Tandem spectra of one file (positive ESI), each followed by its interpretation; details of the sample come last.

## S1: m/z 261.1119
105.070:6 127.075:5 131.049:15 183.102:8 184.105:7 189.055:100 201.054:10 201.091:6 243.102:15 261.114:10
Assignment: The ion is C15H17O4+. Class: Coumarins and derivatives. (p = 1.00). Observed at 5.6 min.
Peak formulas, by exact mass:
  105.070: C8H9+
  127.075: C7H11O2+
  131.049: C9H7O+
  189.055: C11H9O3+
  201.054: C12H9O3+
  201.091: C13H13O2+
  243.102: C15H15O3+
  261.114: precursor
Possible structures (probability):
  Meranzin, COc1ccc2ccc(=O)oc2c1CC(O)C(C)(C)O as [M+H-H2O]+: 0.30
  Isomeranzin, COc1ccc2ccc(=O)oc2c1CC(=O)C(C)C as [M+H]+: 0.16
  Meranzin, COc1ccc2ccc(=O)oc2c1CC1OC1(C)C as [M+H]+: 0.14
  not listed: 0.40

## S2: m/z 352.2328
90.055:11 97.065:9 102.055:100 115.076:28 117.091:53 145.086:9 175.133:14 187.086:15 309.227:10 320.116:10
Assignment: Likely formula C16H33NO7 ([M+H]+, ion C16H34NO7+). (p = 0.73). Observed at 5.6 min.
Peak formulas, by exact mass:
  90.055: C3H8NO2+
  97.065: C6H9O+
  102.055: C4H8NO2+
  115.076: C6H11O2+
  117.091: C6H13O2+
  145.086: C7H13O3+
  175.133: C9H19O3+

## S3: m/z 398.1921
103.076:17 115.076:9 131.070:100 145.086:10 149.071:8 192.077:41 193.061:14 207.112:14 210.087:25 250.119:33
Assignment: Best ion formula, uncertain: C18H28N3O7+. (p = 0.53). Observed at 5.7 min.
Peak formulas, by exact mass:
  103.076: C5H11O2+
  115.076: C6H11O2+
  131.070: C6H11O3+
  145.086: C7H13O3+
  149.071: C8H9N2O+
  192.077: C9H10N3O2+
  193.061: C9H9N2O3+
  210.087: C9H12N3O3+
  250.119: C12H16N3O3+

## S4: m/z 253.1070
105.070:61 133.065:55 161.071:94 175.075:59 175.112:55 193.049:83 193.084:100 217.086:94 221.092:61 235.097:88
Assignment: Likely formula C13H16O5 ([M+H]+, ion C13H17O5+). (p = 0.83). Observed at 5.7 min.
Peak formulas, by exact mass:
  105.070: C8H9+
  133.065: C9H9O+
  175.075: C11H11O2+
  175.112: C12H15O+
  193.049: C10H9O4+
  217.086: C13H13O3+
  235.097: C13H15O4+

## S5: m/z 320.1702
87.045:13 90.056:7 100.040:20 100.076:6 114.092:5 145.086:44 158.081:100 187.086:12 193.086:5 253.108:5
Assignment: Best ion formula, uncertain: C14H26NO7+. (p = 0.57). Observed at 5.7 min.
Peak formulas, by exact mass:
  87.045: C4H7O2+
  90.056: C3H8NO2+
  100.040: C4H6NO2+
  100.076: C5H10NO+
  114.092: C6H12NO+
  145.086: C7H13O3+
  158.081: C7H12NO3+
  193.086: C11H13O3+
  253.108: C13H17O5+

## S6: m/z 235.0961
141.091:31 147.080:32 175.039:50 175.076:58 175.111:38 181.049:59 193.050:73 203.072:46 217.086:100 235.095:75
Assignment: Mass differences fit H2O to 217.086, C3H6 to 193.050, C2H4O2 to 175.076. Small ions: 141.091 C8H13O2+. Observed at 5.7 min.

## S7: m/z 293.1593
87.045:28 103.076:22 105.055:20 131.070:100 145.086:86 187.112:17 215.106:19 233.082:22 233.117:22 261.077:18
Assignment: Small ions: 145.086 C7H13O3+, 131.070 C6H11O3+, 105.055 C4H9O3+, 103.076 C5H11O2+, 87.045 C4H7O2+. Candidate ion formulas, none certain: C13H25O7+ 0.38. Observed at 5.8 min.

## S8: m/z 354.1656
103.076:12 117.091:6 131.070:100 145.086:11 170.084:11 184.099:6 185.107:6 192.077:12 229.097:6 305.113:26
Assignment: Small ions: 145.086 C7H13O3+, 131.070 C6H11O3+, 117.091 C6H13O2+, 103.076 C5H11O2+. Candidate ion formulas, none certain: C16H24N3O6+ 0.36. Observed at 5.8 min.

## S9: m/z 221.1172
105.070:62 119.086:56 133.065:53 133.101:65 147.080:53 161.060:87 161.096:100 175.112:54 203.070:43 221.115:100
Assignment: Mass differences fit CH2O2 to 175.112, C2H4O2 to 161.096. Small ions: 147.080 C10H11O+, 133.101 C10H13+, 133.065 C9H9O+, 119.086 C9H11+, 105.070 C8H9+. Observed at 5.8 min.

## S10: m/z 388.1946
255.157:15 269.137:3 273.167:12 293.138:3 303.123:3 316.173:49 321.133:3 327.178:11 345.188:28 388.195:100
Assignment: Best ion formula, uncertain: C16H31NNaO8+. (p = 0.56). Observed at 5.8 min.
Peak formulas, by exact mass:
  255.157: C12H24NaO4+
  269.137: C12H22NaO5+
  273.167: C12H26NaO5+
  316.173: C13H27NNaO6+
  388.195: precursor

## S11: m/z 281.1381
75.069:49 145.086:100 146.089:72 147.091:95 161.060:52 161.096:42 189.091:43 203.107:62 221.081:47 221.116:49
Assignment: Likely formula C15H20O5 ([M+H]+, ion C15H21O5+). (p = 0.86). Observed at 5.8 min.
Peak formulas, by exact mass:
  145.086: C7H13O3+
  161.060: C10H9O2+
  161.096: C11H13O+
  189.091: C12H13O2+
  203.107: C13H15O2+
  221.081: C12H13O4+

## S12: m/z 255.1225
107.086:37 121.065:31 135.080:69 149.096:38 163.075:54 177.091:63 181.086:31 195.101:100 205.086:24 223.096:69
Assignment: Likely formula C13H18O5 ([M+H]+, ion C13H19O5+). (p = 0.89). Observed at 5.8 min.
Peak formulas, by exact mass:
  107.086: C8H11+
  121.065: C8H9O+
  135.080: C9H11O+
  149.096: C10H13O+
  163.075: C10H11O2+
  177.091: C11H13O2+
  181.086: C10H13O3+
  195.101: C11H15O3+
  205.086: C12H13O3+
  223.096: C12H15O4+

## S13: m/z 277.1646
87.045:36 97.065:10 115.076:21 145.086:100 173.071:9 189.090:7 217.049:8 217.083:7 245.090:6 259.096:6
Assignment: Best ion formula, uncertain: C13H25O6+. Another ion of the same compound would help confirm this. (p = 0.79). Observed at 5.9 min.
Peak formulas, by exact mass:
  87.045: C4H7O2+
  97.065: C6H9O+
  115.076: C6H11O2+
  145.086: C7H13O3+

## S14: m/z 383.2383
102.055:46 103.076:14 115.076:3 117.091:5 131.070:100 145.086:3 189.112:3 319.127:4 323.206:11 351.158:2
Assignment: Best ion formula, uncertain: C16H35N2O8+. Another ion of the same compound would help confirm this. (p = 0.74). Observed at 5.9 min.
Peak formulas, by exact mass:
  102.055: C4H8NO2+
  103.076: C5H11O2+
  117.091: C6H13O2+
  131.070: C6H11O3+

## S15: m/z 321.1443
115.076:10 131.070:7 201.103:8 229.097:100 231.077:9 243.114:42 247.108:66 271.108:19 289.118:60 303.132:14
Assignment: Likely formula C16H20N2O5 ([M+H]+, ion C16H21N2O5+). (p = 0.88). Observed at 5.9 min.
Peak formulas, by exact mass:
  115.076: C6H11O2+
  131.070: C6H11O3+
  201.103: C12H13N2O+
  229.097: C13H13N2O2+
  231.077: C12H11N2O3+
  243.114: C14H15N2O2+
  247.108: C13H15N2O3+
  271.108: C15H15N2O3+
  289.118: C15H17N2O4+

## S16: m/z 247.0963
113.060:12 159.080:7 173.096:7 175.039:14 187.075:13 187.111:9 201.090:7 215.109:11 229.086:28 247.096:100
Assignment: The ion is C14H15O4+. (p = 0.99). Observed at 5.9 min.
Peak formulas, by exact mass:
  113.060: C6H9O2+
  159.080: C11H11O+
  173.096: C12H13O+
  175.039: C10H7O3+
  247.096: precursor

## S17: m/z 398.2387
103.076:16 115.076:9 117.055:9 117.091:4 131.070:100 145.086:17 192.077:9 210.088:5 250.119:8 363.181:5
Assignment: Best ion formula, uncertain: C17H36NO9+. (p = 0.75). Observed at 6.0 min.
Peak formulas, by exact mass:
  103.076: C5H11O2+
  115.076: C6H11O2+
  117.055: C5H9O3+
  117.091: C6H13O2+
  131.070: C6H11O3+
  145.086: C7H13O3+

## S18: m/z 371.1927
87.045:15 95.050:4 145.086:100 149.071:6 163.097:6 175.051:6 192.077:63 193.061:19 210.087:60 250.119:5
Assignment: Small ions: 149.071 C8H9N2O+, 145.086 C7H13O3+, 87.045 C4H7O2+. Observed at 6.0 min.

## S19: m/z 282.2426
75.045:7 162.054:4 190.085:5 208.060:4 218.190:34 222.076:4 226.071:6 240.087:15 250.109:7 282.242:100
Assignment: The ion is C17H32NO2+. Observed at 6.0 min.

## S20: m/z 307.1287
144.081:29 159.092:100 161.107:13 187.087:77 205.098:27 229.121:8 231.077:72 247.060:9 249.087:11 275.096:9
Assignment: Small ions: 161.107 C10H13N2+, 144.081 C10H10N+. Observed at 6.0 min.

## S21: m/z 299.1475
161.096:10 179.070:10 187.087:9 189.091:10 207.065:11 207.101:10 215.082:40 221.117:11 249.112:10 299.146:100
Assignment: Unassigned. Observed at 6.0 min.

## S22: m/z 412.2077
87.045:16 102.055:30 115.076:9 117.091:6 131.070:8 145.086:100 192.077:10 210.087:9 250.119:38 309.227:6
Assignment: Small ions: 145.086 C7H13O3+, 131.070 C6H11O3+, 117.091 C6H13O2+, 115.076 C6H11O2+, 102.055 C4H8NO2+, 87.045 C4H7O2+. Candidate ion formulas, none certain: C19H30N3O7+ 0.49. Observed at 6.0 min.

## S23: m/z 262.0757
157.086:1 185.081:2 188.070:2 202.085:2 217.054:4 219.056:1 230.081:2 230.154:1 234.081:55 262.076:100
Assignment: Best ion formula, uncertain: C11H12N5OS+. (p = 0.68). Observed at 6.1 min.
Peak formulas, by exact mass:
  217.054: C10H9N4S+
  234.081: C10H12N5S+
  262.076: precursor

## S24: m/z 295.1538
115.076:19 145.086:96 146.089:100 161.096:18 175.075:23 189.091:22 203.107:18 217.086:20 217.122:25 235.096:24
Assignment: Likely formula C16H22O5 ([M+H]+, ion C16H23O5+). (p = 0.82). Observed at 6.1 min.
Peak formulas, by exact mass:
  115.076: C6H11O2+
  145.086: C7H13O3+
  161.096: C11H13O+
  175.075: C11H11O2+
  189.091: C12H13O2+
  203.107: C13H15O2+
  217.086: C13H13O3+

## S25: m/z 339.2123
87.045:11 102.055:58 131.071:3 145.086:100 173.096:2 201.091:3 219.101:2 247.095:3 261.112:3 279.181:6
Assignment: Candidate ion formulas, none certain: C14H31N2O7+ 0.83. Under C14H31N2O7+: peaks explained: 279.181 C13H27O6+, 145.086 C7H13O3+, 102.055 C4H8NO2+, 87.045 C4H7O2+. Observed at 6.1 min.

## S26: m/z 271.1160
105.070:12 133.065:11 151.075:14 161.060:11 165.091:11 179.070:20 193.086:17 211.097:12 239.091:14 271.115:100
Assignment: Best ion formula, uncertain: C11H20NaO6+. Another ion of the same compound would help confirm this. (p = 0.65). Observed at 6.2 min.
Peak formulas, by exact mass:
  105.070: C8H9+
  133.065: C9H9O+
  151.075: C9H11O2+
  161.060: C10H9O2+
  165.091: C10H13O2+
  179.070: C10H11O3+
  193.086: C11H13O3+
  211.097: C11H15O4+
  271.115: precursor

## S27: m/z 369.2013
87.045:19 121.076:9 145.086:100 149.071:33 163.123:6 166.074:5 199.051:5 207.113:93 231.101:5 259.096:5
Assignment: Small ions: 163.123 C10H15N2+, 145.086 C7H13O3+, 121.076 C7H9N2+, 87.045 C4H7O2+. Observed at 6.2 min.

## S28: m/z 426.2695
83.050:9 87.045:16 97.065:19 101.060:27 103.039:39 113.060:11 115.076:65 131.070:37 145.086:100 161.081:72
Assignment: Best ion formula, uncertain: C19H40NO9+. (p = 0.54). Observed at 6.2 min.
Peak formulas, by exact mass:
  83.050: C5H7O+
  87.045: C4H7O2+
  97.065: C6H9O+
  101.060: C5H9O2+
  103.039: C4H7O3+
  113.060: C6H9O2+
  115.076: C6H11O2+
  131.070: C6H11O3+
  145.086: C7H13O3+
  161.081: C7H13O4+

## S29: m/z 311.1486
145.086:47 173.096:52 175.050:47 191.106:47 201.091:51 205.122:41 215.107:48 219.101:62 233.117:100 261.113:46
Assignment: Likely formula C16H22O6 ([M+H]+, ion C16H23O6+). (p = 0.83). Observed at 6.2 min.
Peak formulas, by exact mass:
  145.086: C7H13O3+
  173.096: C12H13O+
  191.106: C12H15O2+
  201.091: C13H13O2+
  205.122: C13H17O2+
  215.107: C14H15O2+
  233.117: C14H17O3+
  261.113: C15H17O4+

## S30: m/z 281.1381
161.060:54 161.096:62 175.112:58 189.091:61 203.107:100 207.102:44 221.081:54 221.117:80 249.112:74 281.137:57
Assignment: Mass differences fit CH4O to 249.112, C2H4O2 to 221.117. Observed at 6.2 min.

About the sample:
Source given for the study: environmental samples
Mass spectrometer: Q Exactive
Study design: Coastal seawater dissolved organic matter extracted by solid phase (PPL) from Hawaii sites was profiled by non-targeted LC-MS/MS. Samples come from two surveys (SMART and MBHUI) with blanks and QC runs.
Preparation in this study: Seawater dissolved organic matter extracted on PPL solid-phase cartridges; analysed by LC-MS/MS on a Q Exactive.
Setting: coastal survey (MBHUI)
Extract: PPL solid phase extraction
Material: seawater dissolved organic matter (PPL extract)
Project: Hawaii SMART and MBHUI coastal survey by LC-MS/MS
